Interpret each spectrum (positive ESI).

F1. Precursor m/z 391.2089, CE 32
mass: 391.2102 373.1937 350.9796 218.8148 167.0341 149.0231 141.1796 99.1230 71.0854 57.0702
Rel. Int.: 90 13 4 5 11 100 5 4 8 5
label: [C20H32NaO6+ precursor] - - - [C8H7O4+] [C8H5O3+] - - [C5H11+] [C4H9+]
Call: Ion C20H32NaO6+, likely [M+Na]+ of C20H32O6; structure open. This scan alone may not settle the call. Confidence 0.89. The spectrum may be mixed. Elutes at 8.6 min.

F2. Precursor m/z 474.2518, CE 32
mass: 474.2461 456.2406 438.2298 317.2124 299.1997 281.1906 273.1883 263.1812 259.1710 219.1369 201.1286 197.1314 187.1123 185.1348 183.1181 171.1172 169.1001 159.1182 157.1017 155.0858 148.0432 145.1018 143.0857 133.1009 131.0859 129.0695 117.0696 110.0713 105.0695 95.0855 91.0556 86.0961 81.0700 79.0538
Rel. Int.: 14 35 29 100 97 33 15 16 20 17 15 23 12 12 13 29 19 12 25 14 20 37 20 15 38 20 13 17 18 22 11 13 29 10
label: - [C23H38NO6S+] [C23H36NO5S+] [C20H29O3+] [C20H27O2+] [C20H25O+] [C15H29O2S+] - - - - - [C13H15O+] - - [C13H15+] - - [C12H13+] [C12H11+] [C5H10NO2S+] [C11H13+] [C11H11+] [C10H13+] [C10H11+] [C10H9+] [C9H9+] - [C8H9+] [C7H11+] - [C5H12N+] [C6H9+] [C6H7+]
Call: Ion C23H40NO7S+, likely [M+H]+ of C23H39NO7S; structure open. Confidence 0.77. Elutes at 8.6 min.

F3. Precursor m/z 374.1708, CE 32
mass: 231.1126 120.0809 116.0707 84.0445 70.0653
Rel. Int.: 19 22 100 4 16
label: [C13H15N2O2+] [C8H10N+] [C5H10NO2+] [C4H6NO+] [C4H8N+]
Call: Tentatively O=C1CCC(C(=O)NC(Cc2ccccc2)C(=O)N2CCCC2C(=O)O)N1 or a related isomer (C19H23N3O5, [M+H]+). Confidence 0.62. Elutes at 8.5 min.
Structure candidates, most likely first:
O=C1CCC(C(=O)NC(Cc2ccccc2)C(=O)N2CCCC2C(=O)O)N1 as [M+H]+ 62%
Glu-Phe-Pro, NC(CCC(=O)O)C(=O)NC(Cc1ccccc1)C(=O)N1CCCC1C(=O)O as [M+H-H2O]+ 8%
not listed 30%

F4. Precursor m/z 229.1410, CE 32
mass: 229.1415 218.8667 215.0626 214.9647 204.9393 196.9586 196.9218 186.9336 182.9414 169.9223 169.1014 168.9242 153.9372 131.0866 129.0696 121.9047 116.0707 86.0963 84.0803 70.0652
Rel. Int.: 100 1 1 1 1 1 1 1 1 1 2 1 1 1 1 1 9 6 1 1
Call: Reads as inorganic or metal-containing ion. This scan alone may not settle the call. Confidence 0.78. Elutes at 8.6 min.

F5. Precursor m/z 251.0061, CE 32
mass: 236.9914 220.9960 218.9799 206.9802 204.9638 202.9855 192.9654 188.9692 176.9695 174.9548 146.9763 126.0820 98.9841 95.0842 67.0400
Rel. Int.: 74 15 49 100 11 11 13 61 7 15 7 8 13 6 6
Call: Reads as inorganic or metal-containing ion. Confidence 0.80. The spectrum may be mixed. Elutes at 8.6 min.

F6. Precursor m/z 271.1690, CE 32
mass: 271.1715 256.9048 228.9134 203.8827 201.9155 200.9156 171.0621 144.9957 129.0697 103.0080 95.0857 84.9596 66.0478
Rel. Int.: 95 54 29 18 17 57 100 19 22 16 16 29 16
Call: Small ions: 129.0697 C10H9+, 95.0857 C7H11+. No formula scored well. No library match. The spectrum may be mixed. Elutes at 8.6 min.

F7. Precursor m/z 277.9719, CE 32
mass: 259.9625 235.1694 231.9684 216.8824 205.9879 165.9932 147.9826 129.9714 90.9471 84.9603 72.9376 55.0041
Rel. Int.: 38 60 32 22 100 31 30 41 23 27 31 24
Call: Reads as inorganic or metal-containing ion. Confidence 0.80. Elutes at 8.6 min.

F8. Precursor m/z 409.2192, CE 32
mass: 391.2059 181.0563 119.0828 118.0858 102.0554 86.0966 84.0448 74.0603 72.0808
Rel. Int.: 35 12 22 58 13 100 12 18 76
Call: Small ions: 118.0858 C5H12NO2+, 102.0554 C4H8NO2+, 86.0966 C5H12N+, 84.0448 C4H6NO+, 74.0603 C3H8NO+, 72.0808 C4H10N+. No formula scored well. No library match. Elutes at 8.6 min.

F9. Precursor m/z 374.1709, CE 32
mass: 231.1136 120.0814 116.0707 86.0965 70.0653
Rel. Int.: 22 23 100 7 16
label: [C13H15N2O2+] [C8H10N+] [C5H10NO2+] [C5H12N+] [C4H8N+]
Call: Tentatively O=C1CCC(C(=O)NC(Cc2ccccc2)C(=O)N2CCCC2C(=O)O)N1 or a related isomer (C19H23N3O5, [M+H]+). Confidence 0.62. Elutes at 8.6 min.
Structure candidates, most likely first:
O=C1CCC(C(=O)NC(Cc2ccccc2)C(=O)N2CCCC2C(=O)O)N1 as [M+H]+ 62%
Glu-Phe-Pro, NC(CCC(=O)O)C(=O)NC(Cc1ccccc1)C(=O)N1CCCC1C(=O)O as [M+H-H2O]+ 8%
not listed 30%

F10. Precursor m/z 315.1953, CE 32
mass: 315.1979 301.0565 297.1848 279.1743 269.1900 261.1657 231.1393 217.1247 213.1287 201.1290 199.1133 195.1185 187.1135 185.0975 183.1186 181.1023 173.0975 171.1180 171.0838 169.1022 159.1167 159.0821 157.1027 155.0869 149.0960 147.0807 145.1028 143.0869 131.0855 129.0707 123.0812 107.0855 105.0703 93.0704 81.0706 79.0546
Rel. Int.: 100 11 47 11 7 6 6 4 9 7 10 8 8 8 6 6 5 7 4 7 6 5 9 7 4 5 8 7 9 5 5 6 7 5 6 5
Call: Losses from the precursor: H2O to 297.1848, 2 H2O to 279.1743, CH2O2 to 269.1900. Formula candidates: C20H27O3+ (30% of fragment height). Assuming C20H27O3+: peaks explained: 297.1848 C20H25O2+, 279.1743 C20H23O+, 269.1900 C19H25O+, 181.1023 C14H13+, 171.1180 C13H15+, 169.1022 C13H13+, 159.1167 C12H15+, 149.0960 C10H13O+, 147.0807 C10H11O+, 131.0855 C10H11+, 129.0707 C10H9+, 123.0812 C8H11O+, 107.0855 C8H11+, 105.0703 C8H9+, 93.0704 C7H9+, 81.0706 C6H9+, 79.0546 C6H7+. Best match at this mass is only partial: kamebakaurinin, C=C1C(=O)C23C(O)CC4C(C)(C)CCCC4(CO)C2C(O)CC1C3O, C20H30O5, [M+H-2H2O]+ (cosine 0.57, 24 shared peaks). Elutes at 8.6 min.

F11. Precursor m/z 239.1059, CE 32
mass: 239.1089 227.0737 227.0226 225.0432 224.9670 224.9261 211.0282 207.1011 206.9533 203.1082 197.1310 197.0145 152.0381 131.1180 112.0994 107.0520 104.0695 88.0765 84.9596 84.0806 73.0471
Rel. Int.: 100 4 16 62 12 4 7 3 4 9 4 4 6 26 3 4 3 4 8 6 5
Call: Small ions: 131.1180 C6H15N2O+, 84.0806 C5H10N+. No formula scored well. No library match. The spectrum may be mixed. Elutes at 8.6 min.

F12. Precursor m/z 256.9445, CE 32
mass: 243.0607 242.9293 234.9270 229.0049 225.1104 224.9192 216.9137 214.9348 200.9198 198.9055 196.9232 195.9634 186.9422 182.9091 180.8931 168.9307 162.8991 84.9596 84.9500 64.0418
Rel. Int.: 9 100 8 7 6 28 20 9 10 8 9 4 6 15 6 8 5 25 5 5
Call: Reads as inorganic or metal-containing ion. Confidence 0.80. Elutes at 8.6 min.

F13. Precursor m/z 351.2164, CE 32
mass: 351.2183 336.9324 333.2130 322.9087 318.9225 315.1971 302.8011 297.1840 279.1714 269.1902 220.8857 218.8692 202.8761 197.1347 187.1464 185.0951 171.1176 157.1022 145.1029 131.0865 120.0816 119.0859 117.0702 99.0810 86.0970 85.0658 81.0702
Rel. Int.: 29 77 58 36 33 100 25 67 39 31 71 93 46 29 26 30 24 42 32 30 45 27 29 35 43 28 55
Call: Losses from the precursor: 3 H2O to 297.1840. Small ions: 171.1176 C13H15+, 119.0859 C9H11+, 117.0702 C9H9+, 99.0810 C6H11O+, 86.0970 C5H12N+, 81.0702 C6H9+. No formula scored well. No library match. Elutes at 8.6 min.

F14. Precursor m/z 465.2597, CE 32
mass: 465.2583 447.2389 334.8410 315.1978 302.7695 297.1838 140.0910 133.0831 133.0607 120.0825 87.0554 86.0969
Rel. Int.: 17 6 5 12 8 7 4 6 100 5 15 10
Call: Small ions: 87.0554 C3H7N2O+, 86.0969 C5H12N+. No formula scored well. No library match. Elutes at 8.6 min.

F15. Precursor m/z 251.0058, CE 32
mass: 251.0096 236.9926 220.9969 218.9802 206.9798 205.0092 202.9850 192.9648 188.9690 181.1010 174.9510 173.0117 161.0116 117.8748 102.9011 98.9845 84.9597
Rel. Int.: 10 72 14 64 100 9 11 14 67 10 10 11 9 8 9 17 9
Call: Reads as inorganic or metal-containing ion. Confidence 0.80. The spectrum may be mixed. Elutes at 8.5 min.

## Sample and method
Species: Homo sapiens
MS platform: Thermo Q Exactive HF-X Orbitrap
Sample metadata: material: seminal plasma; birth outcome: Live birth; clinical group: low semen quality; chromatography: Reversed phase; Acquity UPLC HSS T3 C18 (100 x 2.1mm, 1.8um)
Dataset: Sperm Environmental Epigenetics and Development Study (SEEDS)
